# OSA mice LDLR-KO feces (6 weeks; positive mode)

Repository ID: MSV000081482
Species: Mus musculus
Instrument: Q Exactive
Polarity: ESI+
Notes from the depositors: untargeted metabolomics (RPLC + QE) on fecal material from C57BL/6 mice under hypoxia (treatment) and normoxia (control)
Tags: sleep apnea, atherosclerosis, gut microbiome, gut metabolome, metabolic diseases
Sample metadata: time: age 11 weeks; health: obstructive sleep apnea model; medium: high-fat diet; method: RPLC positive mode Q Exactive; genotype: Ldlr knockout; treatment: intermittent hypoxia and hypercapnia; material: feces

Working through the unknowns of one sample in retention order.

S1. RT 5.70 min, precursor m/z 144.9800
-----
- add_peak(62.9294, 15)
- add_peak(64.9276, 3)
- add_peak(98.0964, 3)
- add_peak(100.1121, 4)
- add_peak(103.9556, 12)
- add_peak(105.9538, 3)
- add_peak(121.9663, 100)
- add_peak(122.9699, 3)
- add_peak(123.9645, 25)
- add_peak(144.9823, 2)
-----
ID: Likely inorganic or metal-containing ion.

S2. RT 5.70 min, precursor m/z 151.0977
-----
- add_peak(56.0500, 3)
- add_peak(59.0608, 4) C2H7N2+ (loss of C5H4N2)
- add_peak(68.0498, 7) C4H6N+ (loss of C3H5N3)
- add_peak(69.0450, 5) C3H5N2+ (loss of C4H6N2)
- add_peak(70.0654, 23) C4H8N+ (loss of C3H3N3)
- add_peak(71.0606, 10) C3H7N2+ (loss of C4H4N2)
- add_peak(72.0810, 9)
- add_peak(72.9373, 9)
- add_peak(83.0605, 6) C4H7N2+ (loss of C3H4N2)
- add_peak(84.0558, 3)
- add_peak(85.0761, 17) C4H9N2+ (loss of C3H2N2)
- add_peak(88.0042, 6)
- add_peak(89.0020, 9)
- add_peak(90.9477, 4)
- add_peak(95.0604, 21) C5H7N2+ (loss of C2H4N2)
- add_peak(96.0808, 4)
- add_peak(97.0095, 3)
- add_peak(97.0760, 8) C5H9N2+ (loss of C2H2N2)
- add_peak(98.0073, 8)
- add_peak(101.0112, 3)
- add_peak(109.0761, 8) C6H9N2+ (loss of CH2N2)
- add_peak(110.0714, 43) C5H8N3+ (loss of C2H3N)
- add_peak(111.0794, 83)
- add_peak(111.0915, 44) C6H11N2+ (loss of CN2)
- add_peak(112.0872, 100) C5H10N3+ (loss of C2HN)
- add_peak(113.0900, 6)
- add_peak(113.1073, 4)
- add_peak(113.9638, 21)
- add_peak(114.1027, 11)
- add_peak(124.0871, 10) C6H10N3+ (loss of HCN)
- add_peak(126.1026, 4)
- add_peak(131.9744, 13)
- add_peak(135.0795, 3)
- add_peak(136.0872, 21)
- add_peak(137.1072, 3)
- add_peak(138.1032, 2)
-----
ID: Tentative composition C7H11N4+.

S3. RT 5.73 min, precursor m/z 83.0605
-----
- add_peak(56.0499, 100) C3H6N+ (loss of HCN)
- add_peak(57.0533, 4)
- add_peak(83.0605, 39) C4H7N2+ precursor
-----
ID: C4H7N2+; most likely C4H6N2 as [M+H]+. No structure assigned.
Possible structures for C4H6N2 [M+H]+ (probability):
0.39 Fomepizole, Cc1cn[nH]c1
0.09 4-methylimidazole, Cc1cnc[nH]1
0.52 not listed

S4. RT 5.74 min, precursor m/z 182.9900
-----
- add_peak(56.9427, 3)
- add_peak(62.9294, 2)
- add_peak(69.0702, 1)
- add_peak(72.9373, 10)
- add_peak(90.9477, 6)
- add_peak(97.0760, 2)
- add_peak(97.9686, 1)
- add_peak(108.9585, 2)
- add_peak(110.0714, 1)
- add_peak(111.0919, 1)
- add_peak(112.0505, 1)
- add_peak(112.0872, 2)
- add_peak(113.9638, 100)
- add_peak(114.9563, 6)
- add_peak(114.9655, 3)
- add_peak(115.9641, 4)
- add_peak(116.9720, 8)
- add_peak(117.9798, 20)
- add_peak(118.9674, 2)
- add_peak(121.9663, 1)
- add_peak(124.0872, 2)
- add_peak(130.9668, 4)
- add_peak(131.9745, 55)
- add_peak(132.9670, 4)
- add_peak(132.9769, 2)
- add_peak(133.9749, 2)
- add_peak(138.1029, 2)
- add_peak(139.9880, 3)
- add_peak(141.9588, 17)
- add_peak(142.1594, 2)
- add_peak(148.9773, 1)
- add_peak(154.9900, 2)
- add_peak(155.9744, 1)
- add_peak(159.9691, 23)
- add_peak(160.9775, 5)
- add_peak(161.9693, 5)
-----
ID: Likely inorganic or metal-containing ion.

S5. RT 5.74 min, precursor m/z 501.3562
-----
- add_peak(55.0551, 1) C4H7+
- add_peak(57.0705, 1) C4H9+
- add_peak(59.0499, 3) C3H7O+
- add_peak(60.8872, 1)
- add_peak(69.0708, 1) C5H9+
- add_peak(71.0862, 1) C5H11+
- add_peak(76.9017, 1)
- add_peak(83.0860, 1) C6H11+
- add_peak(85.0765, 1)
- add_peak(86.0968, 1)
- add_peak(87.0449, 4) C4H7O2+
- add_peak(87.0924, 3)
- add_peak(93.0706, 1) C7H9+
- add_peak(107.0861, 1) C8H11+
- add_peak(109.1024, 1)
- add_peak(110.0720, 2)
- add_peak(116.0632, 1)
- add_peak(116.0714, 2)
- add_peak(121.1021, 1) C9H13+
- add_peak(133.1035, 1)
- add_peak(165.0925, 3)
- add_peak(189.1666, 1)
- add_peak(203.0708, 3) C12H11O3+
- add_peak(321.2765, 11) C19H38NaO2+
- add_peak(322.2843, 1)
- add_peak(379.7804, 1)
- add_peak(428.3252, 3) C26H45NaO3+•
- add_peak(447.3542, 1)
- add_peak(483.3444, 9) C29H48NaO4+ (loss of H2O)
- add_peak(484.3540, 1) C29H49NaO4+•
- add_peak(501.3574, 100) C29H50NaO5+ precursor
-----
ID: C29H50NaO5+; most likely C29H50O5 as [M+Na]+. No structure assigned. This scan alone may not settle the call.
Possible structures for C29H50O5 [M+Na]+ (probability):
0.08 CC1=C(C)C2(OO)OC(C)(CCCC(C)CCCC(C)CCCC(C)C)CCC23OC3(C)C1=O
0.06 CC1=C2CCC(C)(CCCC(C)CCCC(C)CCCC(C)C)OC2(OO)C2(C)OC2(C)C1=O
0.04 CC1=C(CCC(C)(O)CCCC(C)CCCC(C)CCCC(C)C)C(=O)C(CO)=C(CO)C1=O
0.04 CC1=C(C)C(=O)C2(CCC(C)(CCCC(C)CCCC(C)CCCC(C)CO)O2)C(C)(O)C1=O (in silico)
0.78 not listed

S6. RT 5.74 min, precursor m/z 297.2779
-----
- add_peak(55.0547, 31) C4H7+
- add_peak(57.0703, 73) C4H9+
- add_peak(67.0545, 37) C5H7+
- add_peak(69.0702, 100) C5H9+
- add_peak(71.0858, 58) C5H11+
- add_peak(79.0543, 18) C6H7+
- add_peak(81.0700, 85) C6H9+
- add_peak(83.0856, 98) C6H11+
- add_peak(85.1012, 34) C6H13+
- add_peak(93.0698, 45) C7H9+
- add_peak(95.0855, 96) C7H11+
- add_peak(97.0648, 39) C6H9O+
- add_peak(97.1012, 98) C7H13+
- add_peak(107.0855, 50) C8H11+
- add_peak(109.1012, 59) C8H13+
- add_peak(111.0805, 30) C7H11O+
- add_peak(111.1168, 46) C8H15+
- add_peak(121.1013, 90) C9H13+
- add_peak(123.1168, 28) C9H15+
- add_peak(125.0962, 24) C8H13O+
- add_peak(125.1326, 12) C9H17+
- add_peak(135.1169, 97) C10H15+
- add_peak(136.1204, 12)
- add_peak(137.1326, 13) C10H17+
- add_peak(139.1119, 19) C9H15O+
- add_peak(149.1325, 66) C11H17+
- add_peak(151.1483, 13) C11H19+
- add_peak(153.1274, 16) C10H17O+
- add_peak(163.1480, 39) C12H19+
- add_peak(165.1638, 11) C12H21+
- add_peak(177.1638, 24)
- add_peak(191.1794, 18)
- add_peak(247.2416, 96) C18H31+ (loss of CH6O2)
- add_peak(248.2451, 26)
- add_peak(265.2520, 63) C18H33O+ (loss of CH4O)
- add_peak(266.2554, 16)
-----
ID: Tentatively the lipid FA 18:1 methyl ester (C19H36O2, [M+H]+).

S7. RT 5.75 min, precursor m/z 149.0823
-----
- add_peak(56.0500, 3)
- add_peak(66.0342, 1)
- add_peak(67.0294, 100) C3H3N2+ (loss of C4H6N2)
- add_peak(68.0327, 4)
- add_peak(68.0497, 5) C4H6N+ (loss of C3H3N3)
- add_peak(69.0450, 3)
- add_peak(80.0496, 1)
- add_peak(81.0448, 3)
- add_peak(82.0653, 2)
- add_peak(83.0604, 3)
- add_peak(85.0396, 1)
- add_peak(91.0542, 4)
- add_peak(95.0604, 2)
- add_peak(104.0527, 2)
- add_peak(107.0604, 6) C6H7N2+ (loss of CH2N2)
- add_peak(108.0561, 5) C5H6N3+ (loss of C2H3N)
- add_peak(108.0683, 10) C6H8N2+•
- add_peak(109.0637, 2)
- add_peak(109.0763, 9) C6H9N2+ (loss of CN2)
- add_peak(110.0476, 1)
- add_peak(110.0714, 9) C5H8N3+ (loss of C2HN)
- add_peak(110.0837, 3)
- add_peak(111.0792, 14)
- add_peak(122.0713, 9) C6H8N3+ (loss of HCN)
- add_peak(123.0915, 1)
- add_peak(124.0871, 3)
- add_peak(133.0318, 2)
- add_peak(134.0715, 2)
- add_peak(140.0819, 2)
- add_peak(149.0822, 16) C7H9N4+ precursor
-----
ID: C7H9N4+; most likely C7H8N4 as [M+H]+. No structure assigned.
Possible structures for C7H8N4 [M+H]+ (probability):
0.22 (2,6-dimethylpyrimidin-4-yl)cyanamide, Cc1cc(NC#N)nc(C)n1
0.14 (4,6-Dimethylpyrimidin-2-yl)cyanamide, Cc1cc(C)nc(NC#N)n1
0.10 5,7-dimethyl-[1,2,4]triazolo[1,5-a]pyrimidine, Cc1cc(C)n2ncnc2n1
0.54 not listed

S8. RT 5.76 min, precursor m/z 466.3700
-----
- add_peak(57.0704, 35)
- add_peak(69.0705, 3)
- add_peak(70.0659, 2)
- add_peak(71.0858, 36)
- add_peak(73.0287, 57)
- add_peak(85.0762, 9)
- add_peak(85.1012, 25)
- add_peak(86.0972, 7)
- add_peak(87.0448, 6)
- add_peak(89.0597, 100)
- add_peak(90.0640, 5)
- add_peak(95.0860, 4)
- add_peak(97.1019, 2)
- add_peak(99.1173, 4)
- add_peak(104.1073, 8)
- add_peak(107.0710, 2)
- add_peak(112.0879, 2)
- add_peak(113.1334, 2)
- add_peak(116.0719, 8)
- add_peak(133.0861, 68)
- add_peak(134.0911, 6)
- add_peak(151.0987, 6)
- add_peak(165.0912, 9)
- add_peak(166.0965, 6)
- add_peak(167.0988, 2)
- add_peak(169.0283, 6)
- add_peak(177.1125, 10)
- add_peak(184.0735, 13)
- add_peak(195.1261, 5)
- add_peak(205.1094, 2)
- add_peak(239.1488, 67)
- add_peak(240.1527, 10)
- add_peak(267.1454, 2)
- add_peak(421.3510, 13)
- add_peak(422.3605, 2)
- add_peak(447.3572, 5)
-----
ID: Neutral losses: CH3NO to 421.3510. By mass alone: 104.1073 C5H14NO+, 89.0597 C4H9O2+, 87.0448 C4H7O2+, 86.0972 C5H12N+, 85.1012 C6H13+, 85.0762 C4H9N2+, 73.0287 C3H5O2+, 71.0858 C5H11+, 57.0704 C4H9+. Commonly read as 89.0597 (polyethylene glycol unit), though other structures fit.

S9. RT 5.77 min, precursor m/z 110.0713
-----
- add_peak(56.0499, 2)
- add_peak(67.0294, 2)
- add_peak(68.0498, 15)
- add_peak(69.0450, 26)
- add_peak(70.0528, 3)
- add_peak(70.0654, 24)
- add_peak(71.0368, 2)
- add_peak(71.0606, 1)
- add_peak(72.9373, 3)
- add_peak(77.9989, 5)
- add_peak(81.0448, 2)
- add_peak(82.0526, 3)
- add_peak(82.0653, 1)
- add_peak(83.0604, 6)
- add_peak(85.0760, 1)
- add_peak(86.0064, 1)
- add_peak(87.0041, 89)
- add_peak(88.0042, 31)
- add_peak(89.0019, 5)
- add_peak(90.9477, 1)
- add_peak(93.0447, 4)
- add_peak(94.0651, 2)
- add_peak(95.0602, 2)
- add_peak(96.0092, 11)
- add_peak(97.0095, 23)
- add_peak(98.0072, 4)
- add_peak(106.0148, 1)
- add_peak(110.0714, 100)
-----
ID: Ion formula C5H8N3+; adduct and structure open. This scan alone may not settle the call.

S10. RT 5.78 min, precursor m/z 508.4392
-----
- add_peak(57.0704, 7) C4H9+
- add_peak(69.0701, 13) C5H9+
- add_peak(71.0858, 7) C5H11+
- add_peak(73.0286, 9) C3H5O2+
- add_peak(81.0699, 5) C6H9+
- add_peak(83.0855, 7) C6H11+
- add_peak(85.1012, 6) C6H13+
- add_peak(89.0597, 14)
- add_peak(95.0855, 4) C7H11+
- add_peak(97.1011, 5) C7H13+
- add_peak(104.1080, 3)
- add_peak(109.1025, 3)
- add_peak(111.1168, 5) C8H15+
- add_peak(123.1180, 2)
- add_peak(133.0859, 9)
- add_peak(149.0980, 4)
- add_peak(163.1139, 5)
- add_peak(165.0910, 100) C10H13O2+
- add_peak(166.0945, 11)
- add_peak(177.0916, 5) C11H13O2+
- add_peak(177.1144, 3)
- add_peak(184.0759, 4)
- add_peak(191.1065, 5) C12H15O2+
- add_peak(203.1100, 5)
- add_peak(205.1226, 14) C13H17O2+
- add_peak(206.1290, 2)
- add_peak(219.1410, 3)
- add_peak(231.1411, 3)
- add_peak(283.1743, 7)
- add_peak(289.2202, 2)
- add_peak(345.2845, 4)
- add_peak(427.3571, 52) C29H47O2+ (loss of C2H11NO2)
- add_peak(428.3607, 18)
- add_peak(429.3704, 4)
- add_peak(447.3564, 3)
- add_peak(492.4062, 4) C30H54NO4+ (loss of CH4)
-----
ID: Tentative composition C31H58NO4+.

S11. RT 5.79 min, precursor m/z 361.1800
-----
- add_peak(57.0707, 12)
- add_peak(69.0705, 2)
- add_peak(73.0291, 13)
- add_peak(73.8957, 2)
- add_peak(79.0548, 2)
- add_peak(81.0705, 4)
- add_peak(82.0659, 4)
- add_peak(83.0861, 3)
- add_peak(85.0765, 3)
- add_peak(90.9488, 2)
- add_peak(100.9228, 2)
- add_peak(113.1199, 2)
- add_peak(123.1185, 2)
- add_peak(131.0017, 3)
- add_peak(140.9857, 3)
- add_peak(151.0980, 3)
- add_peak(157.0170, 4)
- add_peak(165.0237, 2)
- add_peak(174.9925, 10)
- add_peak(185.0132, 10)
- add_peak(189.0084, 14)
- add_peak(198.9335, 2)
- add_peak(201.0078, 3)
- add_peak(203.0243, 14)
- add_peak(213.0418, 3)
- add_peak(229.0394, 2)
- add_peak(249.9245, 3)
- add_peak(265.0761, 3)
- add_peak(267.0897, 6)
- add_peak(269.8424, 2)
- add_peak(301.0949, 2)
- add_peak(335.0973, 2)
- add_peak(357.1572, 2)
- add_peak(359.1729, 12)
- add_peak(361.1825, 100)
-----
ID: Probably not a sample metabolite as such: iron adduct ion, FeC18H31N3O+.

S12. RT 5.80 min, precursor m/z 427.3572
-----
- add_peak(55.0547, 4)
- add_peak(57.0703, 5) C4H9+
- add_peak(67.0545, 1)
- add_peak(69.0702, 23) C5H9+
- add_peak(70.0734, 1)
- add_peak(71.0857, 3)
- add_peak(81.0700, 5) C6H9+
- add_peak(83.0856, 11) C6H11+
- add_peak(85.1011, 1)
- add_peak(95.0855, 6) C7H11+
- add_peak(97.1011, 6) C7H13+
- add_peak(107.0855, 1)
- add_peak(109.1012, 4)
- add_peak(111.1169, 3)
- add_peak(123.1168, 2)
- add_peak(137.0961, 2)
- add_peak(149.0961, 7) C10H13O+
- add_peak(163.1117, 6) C11H15O+
- add_peak(165.0910, 100) C10H13O2+
- add_peak(166.0943, 13)
- add_peak(175.1117, 3)
- add_peak(177.0910, 6) C11H13O2+
- add_peak(179.1069, 2)
- add_peak(187.1120, 1)
- add_peak(189.0912, 2)
- add_peak(189.1275, 1)
- add_peak(191.1067, 6) C12H15O2+
- add_peak(201.1275, 1)
- add_peak(203.1068, 5) C13H15O2+
- add_peak(203.1429, 2)
- add_peak(205.1224, 10) C13H17O2+
- add_peak(206.1260, 2)
- add_peak(217.1224, 1)
- add_peak(219.1378, 3)
- add_peak(231.1379, 2)
- add_peak(427.3557, 5) C29H47O2+ precursor
-----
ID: C29H47O2+; most likely C29H46O2 as [M+H]+. No structure assigned. Class: Prenol lipids.
Possible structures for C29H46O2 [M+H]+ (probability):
0.49 CC(C)=CCCC(C)=CCCC(C)CCCC1(C)CCc2c(C)c(O)c(C)c(C)c2O1
0.51 not listed

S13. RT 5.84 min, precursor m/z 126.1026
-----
- add_peak(56.0499, 7) C3H6N+ (loss of C3H6N2)
- add_peak(58.0656, 18) C3H8N+ (loss of C3H4N2)
- add_peak(59.0608, 46) C2H7N2+ (loss of C4H5N)
- add_peak(68.0498, 42) C4H6N+ (loss of C2H6N2)
- add_peak(69.0449, 3)
- add_peak(69.0531, 2)
- add_peak(70.0654, 50) C4H8N+ (loss of C2H4N2)
- add_peak(72.0810, 2)
- add_peak(81.0448, 12) C4H5N2+ (loss of C2H7N)
- add_peak(82.0652, 18) C5H8N+ (loss of CH4N2)
- add_peak(83.0605, 24) C4H7N2+ (loss of C2H5N)
- add_peak(84.0445, 5)
- add_peak(84.0557, 12) C3H6N3+ (loss of C3H6)
- add_peak(84.0638, 4)
- add_peak(84.0684, 2)
- add_peak(84.0808, 13) C5H10N+ (loss of CH2N2)
- add_peak(85.0397, 5)
- add_peak(85.0761, 67) C4H9N2+ (loss of C2H3N)
- add_peak(86.0601, 7)
- add_peak(86.0793, 2)
- add_peak(86.0839, 11)
- add_peak(96.0806, 5)
- add_peak(97.0760, 9) C5H9N2+ (loss of CH3N)
- add_peak(98.0712, 4) C4H8N3+ (loss of C2H4)
- add_peak(99.0553, 3)
- add_peak(99.0916, 5) C5H11N2+ (loss of HCN)
- add_peak(100.0869, 2)
- add_peak(108.0807, 4)
- add_peak(109.0761, 42) C6H9N2+ (loss of NH3)
- add_peak(110.0237, 2)
- add_peak(110.0716, 3)
- add_peak(110.0795, 3)
- add_peak(110.0963, 3)
- add_peak(111.0553, 2)
- add_peak(111.0917, 87)
- add_peak(126.1027, 100) C6H12N3+ precursor
-----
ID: Ion formula C6H12N3+; adduct and structure open.

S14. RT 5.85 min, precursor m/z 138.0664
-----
- add_peak(54.0343, 5) C3H4N+ (loss of C3H4N2O)
- add_peak(55.0421, 6)
- add_peak(56.0499, 32) C3H6N+ (loss of C3H2N2O)
- add_peak(57.0451, 6) C2H5N2+ (loss of C4H3NO)
- add_peak(58.0292, 10) C2H4NO+ (loss of C4H4N2)
- add_peak(58.0656, 4)
- add_peak(68.0498, 5) C4H6N+ (loss of C2H2N2O)
- add_peak(69.0450, 15) C3H5N2+ (loss of C3H3NO)
- add_peak(70.0289, 4)
- add_peak(70.0654, 7) C4H8N+ (loss of C2N2O)
- add_peak(71.0607, 5) C3H7N2+ (loss of C3HNO)
- add_peak(72.9373, 4)
- add_peak(80.0496, 5) C5H6N+ (loss of CH2N2O)
- add_peak(81.0448, 9) C4H5N2+ (loss of C2H3NO)
- add_peak(82.0652, 4) C5H8N+ (loss of CN2O)
- add_peak(83.0605, 7) C4H7N2+ (loss of C2HNO)
- add_peak(94.0651, 5)
- add_peak(95.0603, 18) C5H7N2+ (loss of HNCO)
- add_peak(96.0556, 26) C4H6N3+ (loss of C2H2O)
- add_peak(96.0807, 7)
- add_peak(97.0396, 6) C4H5N2O+ (loss of C2H3N)
- add_peak(97.0637, 11)
- add_peak(97.0761, 32)
- add_peak(98.0476, 5)
- add_peak(98.0713, 100)
- add_peak(99.0553, 20) C4H7N2O+ (loss of C2HN)
- add_peak(110.0714, 7) C5H8N3+ (loss of CO)
- add_peak(111.0553, 33) C5H7N2O+ (loss of HCN)
- add_peak(111.0916, 6)
- add_peak(112.0871, 4)
- add_peak(113.9638, 9)
- add_peak(116.9719, 18)
- add_peak(121.0762, 14)
- add_peak(122.0714, 69)
- add_peak(131.9747, 4)
- add_peak(138.0665, 22) C6H8N3O+ precursor
-----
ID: Tentative composition C6H8N3O+.

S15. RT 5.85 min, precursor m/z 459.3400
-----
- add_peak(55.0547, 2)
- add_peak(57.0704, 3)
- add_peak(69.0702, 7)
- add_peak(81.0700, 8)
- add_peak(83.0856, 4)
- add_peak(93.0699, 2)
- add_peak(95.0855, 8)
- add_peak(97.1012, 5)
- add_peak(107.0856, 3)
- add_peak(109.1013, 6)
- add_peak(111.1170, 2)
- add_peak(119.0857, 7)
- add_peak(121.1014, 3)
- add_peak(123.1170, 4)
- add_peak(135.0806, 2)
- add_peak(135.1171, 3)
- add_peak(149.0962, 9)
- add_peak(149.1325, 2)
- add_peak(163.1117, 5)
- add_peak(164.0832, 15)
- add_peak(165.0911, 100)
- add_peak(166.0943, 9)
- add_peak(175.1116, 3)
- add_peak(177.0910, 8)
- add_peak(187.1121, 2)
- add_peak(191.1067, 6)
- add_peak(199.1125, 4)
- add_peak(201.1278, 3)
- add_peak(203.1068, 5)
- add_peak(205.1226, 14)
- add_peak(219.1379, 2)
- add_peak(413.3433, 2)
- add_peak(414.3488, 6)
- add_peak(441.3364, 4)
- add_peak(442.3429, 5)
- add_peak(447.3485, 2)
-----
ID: By mass alone: 119.0857 C9H11+, 109.1013 C8H13+, 95.0855 C7H11+, 81.0700 C6H9+, 69.0702 C5H9+.

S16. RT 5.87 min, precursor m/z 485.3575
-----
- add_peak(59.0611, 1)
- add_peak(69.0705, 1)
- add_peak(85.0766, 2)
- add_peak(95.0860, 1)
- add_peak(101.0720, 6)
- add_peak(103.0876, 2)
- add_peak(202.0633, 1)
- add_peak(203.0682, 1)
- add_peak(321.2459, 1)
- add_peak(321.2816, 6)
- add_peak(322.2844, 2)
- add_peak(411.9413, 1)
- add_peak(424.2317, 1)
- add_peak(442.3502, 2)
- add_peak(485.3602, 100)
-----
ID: Neutral losses: HNCO to 442.3502. By mass alone: 103.0876 C4H11N2O+, 95.0860 C7H11+, 85.0766 C4H9N2+, 69.0705 C5H9+, 59.0611 C2H7N2+.
